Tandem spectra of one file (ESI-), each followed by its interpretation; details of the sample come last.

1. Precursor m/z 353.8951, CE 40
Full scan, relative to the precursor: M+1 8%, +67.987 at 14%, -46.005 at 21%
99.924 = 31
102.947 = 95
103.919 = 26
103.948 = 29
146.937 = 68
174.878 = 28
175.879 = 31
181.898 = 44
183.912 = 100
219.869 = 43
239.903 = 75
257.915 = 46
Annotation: Reads as inorganic or metal-containing ion. RT = 2.0 min

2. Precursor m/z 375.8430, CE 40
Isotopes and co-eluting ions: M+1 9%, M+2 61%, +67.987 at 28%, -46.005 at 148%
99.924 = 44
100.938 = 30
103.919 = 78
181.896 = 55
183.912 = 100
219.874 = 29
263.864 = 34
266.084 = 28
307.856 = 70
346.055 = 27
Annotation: Reads as inorganic or metal-containing ion. RT = 2.0 min

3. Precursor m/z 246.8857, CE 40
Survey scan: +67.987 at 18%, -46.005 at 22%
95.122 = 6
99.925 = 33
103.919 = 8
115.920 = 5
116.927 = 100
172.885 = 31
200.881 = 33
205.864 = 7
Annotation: Reads as inorganic or metal-containing ion. RT = 2.0 min

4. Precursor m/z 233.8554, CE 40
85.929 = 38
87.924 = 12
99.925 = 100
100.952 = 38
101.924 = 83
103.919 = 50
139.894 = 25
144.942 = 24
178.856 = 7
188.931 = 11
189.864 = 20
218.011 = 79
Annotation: Reads as inorganic or metal-containing ion. The spectrum may be mixed. RT = 2.0 min

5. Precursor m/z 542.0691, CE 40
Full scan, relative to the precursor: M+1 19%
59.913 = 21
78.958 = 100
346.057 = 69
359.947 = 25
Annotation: C15H22N5O13P2-; most likely C15H23N5O13P2 as [M-H]-. No structure assigned. RT = 2.0 min.
Chance of each structure for C15H23N5O13P2 [M-H]-: Nc1ncnc2c1ncn2C1OC(COP(=O)(O)OP(=O)(O)OCC2OCC(O)C2O)C(O)C1O: 34% | CC(=O)C(O)C(O)COP(=O)(O)OP(=O)(O)OCC1OC(n2cnc3c(N)ncnc32)C(O)C1O: 4% | Nc1ncnc2c1ncn2C1OC(COP(=O)(O)O)C(OP(=O)(O)OCC2OCC(O)C2O)C1O: 4% | something else: 58%
Peak formulas, by exact mass: 78.958 O3P-

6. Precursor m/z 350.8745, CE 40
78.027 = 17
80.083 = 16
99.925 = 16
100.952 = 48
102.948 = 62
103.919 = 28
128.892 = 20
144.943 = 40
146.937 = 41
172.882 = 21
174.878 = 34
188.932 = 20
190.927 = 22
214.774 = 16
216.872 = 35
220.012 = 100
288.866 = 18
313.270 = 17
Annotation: Reads as inorganic or metal-containing ion. The spectrum may be mixed. RT = 2.0 min

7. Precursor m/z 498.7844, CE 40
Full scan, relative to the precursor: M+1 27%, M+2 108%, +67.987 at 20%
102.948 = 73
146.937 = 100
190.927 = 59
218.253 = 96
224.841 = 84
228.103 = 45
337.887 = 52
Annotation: Reads as inorganic or metal-containing ion. RT = 2.0 min

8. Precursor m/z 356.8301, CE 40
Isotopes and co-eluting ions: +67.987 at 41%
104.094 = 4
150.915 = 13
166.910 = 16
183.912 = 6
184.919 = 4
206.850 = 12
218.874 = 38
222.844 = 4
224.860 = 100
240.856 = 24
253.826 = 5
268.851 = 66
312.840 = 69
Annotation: Reads as inorganic or metal-containing ion. RT = 2.0 min

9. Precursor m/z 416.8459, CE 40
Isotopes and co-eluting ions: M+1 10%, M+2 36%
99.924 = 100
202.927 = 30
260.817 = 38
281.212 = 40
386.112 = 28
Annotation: Reads as inorganic or metal-containing ion. RT = 2.0 min

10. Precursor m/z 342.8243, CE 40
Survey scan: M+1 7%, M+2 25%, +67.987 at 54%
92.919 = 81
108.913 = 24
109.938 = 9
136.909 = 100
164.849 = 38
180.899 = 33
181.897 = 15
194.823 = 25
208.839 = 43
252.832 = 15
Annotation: Reads as inorganic or metal-containing ion. RT = 2.0 min

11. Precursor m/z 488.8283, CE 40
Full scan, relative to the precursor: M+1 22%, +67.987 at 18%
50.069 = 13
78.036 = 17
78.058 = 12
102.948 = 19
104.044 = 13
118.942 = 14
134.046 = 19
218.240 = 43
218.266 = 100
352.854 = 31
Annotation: Reads as inorganic or metal-containing ion. This scan alone may not settle the call. RT = 2.0 min

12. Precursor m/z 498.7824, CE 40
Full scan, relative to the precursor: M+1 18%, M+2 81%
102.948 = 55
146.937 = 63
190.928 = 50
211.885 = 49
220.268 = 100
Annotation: Reads as inorganic or metal-containing ion. RT = 2.0 min

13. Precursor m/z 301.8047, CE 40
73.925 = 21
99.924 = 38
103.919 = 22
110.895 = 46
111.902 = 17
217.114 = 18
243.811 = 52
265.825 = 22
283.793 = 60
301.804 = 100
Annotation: Reads as inorganic or metal-containing ion. The spectrum may be mixed. RT = 2.0 min

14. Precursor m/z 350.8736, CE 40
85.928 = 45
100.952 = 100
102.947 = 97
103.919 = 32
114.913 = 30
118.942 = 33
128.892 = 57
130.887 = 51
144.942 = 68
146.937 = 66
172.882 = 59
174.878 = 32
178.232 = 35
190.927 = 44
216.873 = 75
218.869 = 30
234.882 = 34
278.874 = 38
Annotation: Reads as inorganic or metal-containing ion. The spectrum may be mixed. RT = 2.0 min

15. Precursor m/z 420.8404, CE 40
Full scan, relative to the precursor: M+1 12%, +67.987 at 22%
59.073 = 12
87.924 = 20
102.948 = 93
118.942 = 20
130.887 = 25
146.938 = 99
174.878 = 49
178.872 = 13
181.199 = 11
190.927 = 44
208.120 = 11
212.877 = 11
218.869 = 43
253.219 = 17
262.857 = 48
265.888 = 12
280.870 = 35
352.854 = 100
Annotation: Reads as inorganic or metal-containing ion. RT = 2.1 min

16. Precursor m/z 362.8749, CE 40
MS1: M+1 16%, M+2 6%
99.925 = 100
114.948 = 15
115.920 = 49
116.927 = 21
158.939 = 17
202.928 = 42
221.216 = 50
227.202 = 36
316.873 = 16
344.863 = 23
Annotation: Reads as inorganic or metal-containing ion. RT = 2.1 min

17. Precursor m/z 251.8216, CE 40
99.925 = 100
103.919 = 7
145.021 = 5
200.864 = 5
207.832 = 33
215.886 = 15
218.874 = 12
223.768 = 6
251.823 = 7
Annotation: Reads as inorganic or metal-containing ion. The spectrum may be mixed. RT = 2.1 min

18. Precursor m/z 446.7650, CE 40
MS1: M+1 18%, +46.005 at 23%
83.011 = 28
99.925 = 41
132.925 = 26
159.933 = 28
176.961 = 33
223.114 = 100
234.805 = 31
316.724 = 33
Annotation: Reads as inorganic or metal-containing ion. RT = 2.1 min

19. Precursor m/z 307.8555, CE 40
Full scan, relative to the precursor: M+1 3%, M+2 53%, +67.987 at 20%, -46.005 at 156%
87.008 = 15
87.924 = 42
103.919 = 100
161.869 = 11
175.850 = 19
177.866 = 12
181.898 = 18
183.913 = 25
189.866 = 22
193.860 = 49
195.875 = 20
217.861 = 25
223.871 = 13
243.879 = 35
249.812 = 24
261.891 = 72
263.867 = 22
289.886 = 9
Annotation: Reads as inorganic or metal-containing ion. RT = 2.1 min

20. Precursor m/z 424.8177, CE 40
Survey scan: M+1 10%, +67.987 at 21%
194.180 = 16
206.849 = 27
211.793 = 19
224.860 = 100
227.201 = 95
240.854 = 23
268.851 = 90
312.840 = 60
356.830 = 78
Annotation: Reads as inorganic or metal-containing ion. RT = 2.1 min

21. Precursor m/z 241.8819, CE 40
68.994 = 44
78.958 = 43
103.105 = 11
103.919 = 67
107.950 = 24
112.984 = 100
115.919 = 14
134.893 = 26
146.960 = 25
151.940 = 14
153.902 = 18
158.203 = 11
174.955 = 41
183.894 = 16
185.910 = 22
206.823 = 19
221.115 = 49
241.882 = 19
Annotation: Reads as inorganic or metal-containing ion. The spectrum may be mixed. RT = 2.1 min

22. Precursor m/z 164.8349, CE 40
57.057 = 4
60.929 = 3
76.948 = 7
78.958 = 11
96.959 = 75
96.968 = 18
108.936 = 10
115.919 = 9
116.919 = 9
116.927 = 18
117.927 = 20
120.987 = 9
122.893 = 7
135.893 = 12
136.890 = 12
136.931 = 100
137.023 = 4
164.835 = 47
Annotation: Reads as inorganic or metal-containing ion. The spectrum may be mixed. RT = 2.1 min

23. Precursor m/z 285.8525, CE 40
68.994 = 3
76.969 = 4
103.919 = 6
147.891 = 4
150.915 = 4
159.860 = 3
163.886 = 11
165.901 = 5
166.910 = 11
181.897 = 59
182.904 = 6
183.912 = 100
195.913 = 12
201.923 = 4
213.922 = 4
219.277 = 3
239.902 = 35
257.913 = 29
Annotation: Reads as inorganic or metal-containing ion. The spectrum may be mixed. RT = 2.1 min

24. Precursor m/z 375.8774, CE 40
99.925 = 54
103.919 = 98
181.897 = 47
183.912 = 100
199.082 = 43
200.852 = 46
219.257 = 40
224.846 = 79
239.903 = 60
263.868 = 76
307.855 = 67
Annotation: Reads as inorganic or metal-containing ion. The spectrum may be mixed. RT = 2.1 min

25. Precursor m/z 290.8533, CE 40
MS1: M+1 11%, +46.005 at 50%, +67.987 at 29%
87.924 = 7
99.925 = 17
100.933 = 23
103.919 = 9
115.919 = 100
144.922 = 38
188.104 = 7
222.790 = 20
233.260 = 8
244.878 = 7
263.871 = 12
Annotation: Reads as inorganic or metal-containing ion. RT = 2.1 min

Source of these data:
Sample origin: Edwardsiella tarda
MS platform: Agilent 6470A
Time: 5 h
Material: Bacterial cells
Treatment: control (no arginine)
Strain: ATCC 15947
Medium: M9 minimal medium
Run details: sample source: Wild-type
Project: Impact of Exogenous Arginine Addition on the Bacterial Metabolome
